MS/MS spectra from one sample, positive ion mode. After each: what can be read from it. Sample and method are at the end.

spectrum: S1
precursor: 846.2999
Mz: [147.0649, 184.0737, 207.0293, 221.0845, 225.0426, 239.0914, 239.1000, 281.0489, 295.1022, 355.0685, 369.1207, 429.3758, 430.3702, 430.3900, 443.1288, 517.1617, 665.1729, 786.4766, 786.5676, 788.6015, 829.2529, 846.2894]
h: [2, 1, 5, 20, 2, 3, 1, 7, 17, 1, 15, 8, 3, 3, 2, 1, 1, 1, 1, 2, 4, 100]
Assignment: Likely siloxane background ion. Confidence 0.95. Observed at 567 s.

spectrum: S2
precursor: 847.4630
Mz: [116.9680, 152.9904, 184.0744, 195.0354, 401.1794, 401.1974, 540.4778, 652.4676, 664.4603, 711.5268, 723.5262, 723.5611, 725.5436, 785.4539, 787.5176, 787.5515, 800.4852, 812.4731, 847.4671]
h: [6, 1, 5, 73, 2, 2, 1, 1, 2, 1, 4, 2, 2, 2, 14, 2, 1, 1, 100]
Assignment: Tentative composition C46H74KNaO8P+. This ion alone may not settle the call. Confidence 0.54. Observed at 331 s.

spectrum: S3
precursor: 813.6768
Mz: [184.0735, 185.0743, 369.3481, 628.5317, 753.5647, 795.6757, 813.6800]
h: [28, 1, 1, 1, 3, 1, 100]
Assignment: Probably SM 42:2;O2, C47H93N2O6P, as [M+H]+. Confidence 0.89. Observed at 660 s.
Assigned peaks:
  184.0735 = C5H15NO4P+
  369.3481 = C22H45N2O2+
  813.6800 = precursor

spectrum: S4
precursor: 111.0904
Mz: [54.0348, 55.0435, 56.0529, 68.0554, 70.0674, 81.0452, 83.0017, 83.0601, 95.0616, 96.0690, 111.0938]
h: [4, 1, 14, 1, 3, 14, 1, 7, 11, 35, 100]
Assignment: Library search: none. No confident formula. Losses from the precursor: C2H4 to 83.0601. Low-mass fragments fit 83.0601 C4H7N2+, 81.0452 C4H5N2+. Observed at 271 s.

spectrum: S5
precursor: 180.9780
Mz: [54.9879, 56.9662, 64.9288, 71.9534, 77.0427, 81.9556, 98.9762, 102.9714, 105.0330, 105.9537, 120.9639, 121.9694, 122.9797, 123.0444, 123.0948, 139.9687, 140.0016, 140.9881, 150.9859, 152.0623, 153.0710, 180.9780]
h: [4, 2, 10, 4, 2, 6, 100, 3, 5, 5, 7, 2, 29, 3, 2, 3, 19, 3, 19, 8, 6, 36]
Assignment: Likely inorganic or metal-containing ion. Confidence 0.80. Observed at 950 s.

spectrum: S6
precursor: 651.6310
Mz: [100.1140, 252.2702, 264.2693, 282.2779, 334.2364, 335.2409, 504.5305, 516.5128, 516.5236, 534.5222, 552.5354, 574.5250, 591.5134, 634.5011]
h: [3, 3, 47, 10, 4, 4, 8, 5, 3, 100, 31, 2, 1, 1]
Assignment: Likely inorganic or metal-containing ion. Confidence 0.80. Observed at 434 s.

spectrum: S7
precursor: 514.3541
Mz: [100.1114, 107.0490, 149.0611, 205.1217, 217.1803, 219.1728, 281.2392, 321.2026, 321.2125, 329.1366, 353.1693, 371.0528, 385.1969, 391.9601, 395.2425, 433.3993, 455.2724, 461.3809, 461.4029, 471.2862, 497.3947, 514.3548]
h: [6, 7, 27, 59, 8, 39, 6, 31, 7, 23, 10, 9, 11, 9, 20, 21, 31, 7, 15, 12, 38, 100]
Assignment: Tentative composition C31H48NO5+. A better scan would help confirm this. Observed at 183 s.

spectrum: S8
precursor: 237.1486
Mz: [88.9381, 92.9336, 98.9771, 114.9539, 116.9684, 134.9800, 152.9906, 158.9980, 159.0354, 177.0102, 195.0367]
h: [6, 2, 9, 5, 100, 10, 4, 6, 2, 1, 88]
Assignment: Tentative composition C14H21O3+. This spectrum alone may not be enough to confirm it. Much of the strong signal is not assigned to this ion. Observed at 87 s.

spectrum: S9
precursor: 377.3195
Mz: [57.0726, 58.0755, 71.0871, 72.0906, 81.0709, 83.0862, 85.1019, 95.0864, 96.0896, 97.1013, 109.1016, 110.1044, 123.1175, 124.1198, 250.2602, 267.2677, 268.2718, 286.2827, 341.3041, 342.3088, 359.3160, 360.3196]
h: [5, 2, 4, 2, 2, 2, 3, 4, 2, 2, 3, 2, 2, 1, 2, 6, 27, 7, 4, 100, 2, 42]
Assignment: Tentative composition C28H41+. This spectrum alone may not be enough to confirm it. Much of the strong signal is not assigned to this ion. Observed at 225 s.

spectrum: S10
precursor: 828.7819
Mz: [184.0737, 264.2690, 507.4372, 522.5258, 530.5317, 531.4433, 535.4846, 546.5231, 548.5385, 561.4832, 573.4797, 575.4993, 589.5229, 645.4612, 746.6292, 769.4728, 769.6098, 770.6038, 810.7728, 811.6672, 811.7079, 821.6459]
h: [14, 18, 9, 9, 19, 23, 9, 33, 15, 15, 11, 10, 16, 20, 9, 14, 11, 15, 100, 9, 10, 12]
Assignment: Tentative composition C54H102NO4+. Confidence 0.52. Observed at 588 s.
Assigned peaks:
  184.0737 = C9H12O4+•
  264.2690 = C18H34N+
  522.5258 = C34H68NO2+
  530.5317 = C36H68NO+
  531.4433 = C34H59O4+
  546.5231 = C36H68NO2+
  548.5385 = C36H70NO2+
  589.5229 = C38H69O4+
  810.7728 = C54H100NO3+ (H2O lost)

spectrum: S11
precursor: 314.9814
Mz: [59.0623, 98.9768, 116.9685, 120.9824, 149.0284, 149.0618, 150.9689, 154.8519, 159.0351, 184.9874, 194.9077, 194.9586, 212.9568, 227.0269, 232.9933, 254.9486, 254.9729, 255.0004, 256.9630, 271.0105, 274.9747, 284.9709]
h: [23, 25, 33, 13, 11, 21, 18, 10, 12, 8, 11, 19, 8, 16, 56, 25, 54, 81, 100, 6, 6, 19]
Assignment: Likely metal adduct ion. Confidence 0.50. Observed at 928 s.

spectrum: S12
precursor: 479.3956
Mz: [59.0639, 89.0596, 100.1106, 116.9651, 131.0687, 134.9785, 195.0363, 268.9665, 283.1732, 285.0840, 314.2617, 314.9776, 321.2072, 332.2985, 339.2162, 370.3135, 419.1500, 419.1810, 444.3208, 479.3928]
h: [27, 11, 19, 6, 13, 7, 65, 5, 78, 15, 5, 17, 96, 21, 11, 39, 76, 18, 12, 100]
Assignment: Tentative composition C26H55O7+. This ion alone may not settle the call. Observed at 156 s.

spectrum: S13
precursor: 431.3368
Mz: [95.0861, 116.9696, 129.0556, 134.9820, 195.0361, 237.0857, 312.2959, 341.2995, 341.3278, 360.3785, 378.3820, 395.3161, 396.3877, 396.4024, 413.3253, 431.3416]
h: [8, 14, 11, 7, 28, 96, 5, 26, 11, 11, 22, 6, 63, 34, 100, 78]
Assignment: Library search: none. No confident formula. Losses from the precursor: H2O to 413.3253. Low-mass fragments fit 129.0556 C6H9O3+, 95.0861 C7H11+. Observed at 225 s.

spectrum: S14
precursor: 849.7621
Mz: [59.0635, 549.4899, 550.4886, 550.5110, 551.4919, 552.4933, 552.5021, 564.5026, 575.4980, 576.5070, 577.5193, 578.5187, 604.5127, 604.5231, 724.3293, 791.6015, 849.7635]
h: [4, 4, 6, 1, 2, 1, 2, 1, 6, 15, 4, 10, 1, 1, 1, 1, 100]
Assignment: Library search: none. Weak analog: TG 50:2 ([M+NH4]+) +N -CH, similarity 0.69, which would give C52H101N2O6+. No confident formula. Observed at 994 s.

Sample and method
Sample origin: Homo sapiens
Method: positive mode QTOF
Material: fasted plasma
Clinical group: bipolar disorder (type I)
Study: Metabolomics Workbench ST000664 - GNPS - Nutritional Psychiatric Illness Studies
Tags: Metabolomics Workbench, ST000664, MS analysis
